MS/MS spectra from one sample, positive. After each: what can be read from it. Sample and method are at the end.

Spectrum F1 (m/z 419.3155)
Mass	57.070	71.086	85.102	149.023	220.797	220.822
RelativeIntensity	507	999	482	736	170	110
Ion C26H43O4+, likely [M+H]+ of C26H42O4; structure open. Class: Benzene and substituted derivatives. Confidence 0.97. Retention time: 245 s.
Peak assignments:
  149.023 = C8H5O3+
  85.102 = C6H13+
  71.086 = C5H11+
  57.070 = C4H9+
Structure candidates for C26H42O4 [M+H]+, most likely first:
  0.30 Diisononyl phthalate, CC(C)CCCCCCOC(=O)c1ccccc1C(=O)OCCCCCCC(C)C
  0.05 Bis(3,5,5-trimethylhexyl) phthalate, CC(CCOC(=O)c1ccccc1C(=O)OCCC(C)CC(C)(C)C)CC(C)(C)C
  0.03 bis(2,4-dimethylheptyl) benzene-1,2-dicarboxylate, CCCC(C)CC(C)COC(=O)c1ccccc1C(=O)OCC(C)CC(C)CCC
  0.62 none of these

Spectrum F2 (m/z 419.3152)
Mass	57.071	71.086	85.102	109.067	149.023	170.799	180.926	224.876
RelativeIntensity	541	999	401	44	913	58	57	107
Ion C26H43O4+, likely [M+H]+ of C26H42O4; structure open. Class: Benzene and substituted derivatives. Confidence 0.97. Retention time: 251 s.
Peak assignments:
  149.023 = C8H5O3+
  85.102 = C6H13+
  71.086 = C5H11+
  57.071 = C4H9+
Structure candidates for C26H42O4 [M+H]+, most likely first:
  0.30 Diisononyl phthalate, CC(C)CCCCCCOC(=O)c1ccccc1C(=O)OCCCCCCC(C)C
  0.05 Bis(3,5,5-trimethylhexyl) phthalate, CC(CCOC(=O)c1ccccc1C(=O)OCCC(C)CC(C)(C)C)CC(C)(C)C
  0.03 bis(2,4-dimethylheptyl) benzene-1,2-dicarboxylate, CCCC(C)CC(C)COC(=O)c1ccccc1C(=O)OCC(C)CC(C)CCC
  0.62 none of these

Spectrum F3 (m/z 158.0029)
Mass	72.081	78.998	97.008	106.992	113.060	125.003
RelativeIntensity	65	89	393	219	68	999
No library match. Formula: undetermined. Retention time: 254 s.

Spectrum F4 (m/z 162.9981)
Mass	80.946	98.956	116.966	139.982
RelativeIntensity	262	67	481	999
Likely inorganic or metal-containing ion. Confidence 0.80. Retention time: 253 s.

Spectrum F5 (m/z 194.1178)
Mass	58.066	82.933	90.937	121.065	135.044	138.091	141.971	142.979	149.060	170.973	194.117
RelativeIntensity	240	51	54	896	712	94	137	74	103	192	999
Ion C11H16NO2+, likely [M+H]+ of C11H15NO2; structure open. Confidence 0.73. Retention time: 251 s.
Peak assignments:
  194.117 = C11H16NO2+ precursor
  149.060 = C9H9O2+ (loss of C2H7N)
  138.091 = C8H12NO+ (loss of C3H4O)
  135.044 = C8H7O2+ (loss of C3H9N)
  121.065 = C8H9O+ (loss of C3H7NO)
  58.066 = C3H8N+

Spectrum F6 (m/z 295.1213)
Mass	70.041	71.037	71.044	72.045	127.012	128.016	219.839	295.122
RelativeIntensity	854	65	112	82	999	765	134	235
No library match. Formula: undetermined. By mass alone: 72.045 C3H6NO+, 70.041 C2H4N3+. Retention time: 253 s.

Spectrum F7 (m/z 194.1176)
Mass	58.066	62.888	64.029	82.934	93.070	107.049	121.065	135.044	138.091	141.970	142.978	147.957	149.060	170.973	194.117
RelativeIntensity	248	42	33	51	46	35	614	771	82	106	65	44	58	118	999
Ion C11H16NO2+, likely [M+H]+ of C11H15NO2; structure open. Confidence 0.73. Retention time: 246 s.
Peak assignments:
  194.117 = C11H16NO2+ precursor
  149.060 = C9H9O2+ (loss of C2H7N)
  138.091 = C8H12NO+ (loss of C3H4O)
  135.044 = C8H7O2+ (loss of C3H9N)
  121.065 = C8H9O+ (loss of C3H7NO)
  107.049 = C7H7O+ (loss of C4H9NO)
  93.070 = C7H9+
  58.066 = C3H8N+

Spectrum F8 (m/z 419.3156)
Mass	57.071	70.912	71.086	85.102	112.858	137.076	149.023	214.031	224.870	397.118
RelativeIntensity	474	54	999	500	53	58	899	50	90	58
Ion C26H43O4+, likely [M+H]+ of C26H42O4; structure open. Class: Benzene and substituted derivatives. Confidence 0.97. Retention time: 256 s.
Peak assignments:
  149.023 = C8H5O3+
  85.102 = C6H13+
  71.086 = C5H11+
  57.071 = C4H9+
Structure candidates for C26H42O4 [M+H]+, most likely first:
  0.30 Diisononyl phthalate, CC(C)CCCCCCOC(=O)c1ccccc1C(=O)OCCCCCCC(C)C
  0.05 Bis(3,5,5-trimethylhexyl) phthalate, CC(CCOC(=O)c1ccccc1C(=O)OCCC(C)CC(C)(C)C)CC(C)(C)C
  0.03 bis(2,4-dimethylheptyl) benzene-1,2-dicarboxylate, CCCC(C)CC(C)COC(=O)c1ccccc1C(=O)OCC(C)CC(C)CCC
  0.62 none of these

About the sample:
Organism: Bacillus subtilis
Acquired on: Q Exactive HF
Study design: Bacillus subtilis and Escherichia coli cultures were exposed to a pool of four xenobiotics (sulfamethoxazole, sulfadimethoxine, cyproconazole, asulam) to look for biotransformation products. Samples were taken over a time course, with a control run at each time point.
Preparation in this study: Bacterial cultures with pooled xenobiotics sampled at several time points; LC-MS/MS on a Q Exactive HF.
Method: Q Exactive HF
Time: time point 9
Project: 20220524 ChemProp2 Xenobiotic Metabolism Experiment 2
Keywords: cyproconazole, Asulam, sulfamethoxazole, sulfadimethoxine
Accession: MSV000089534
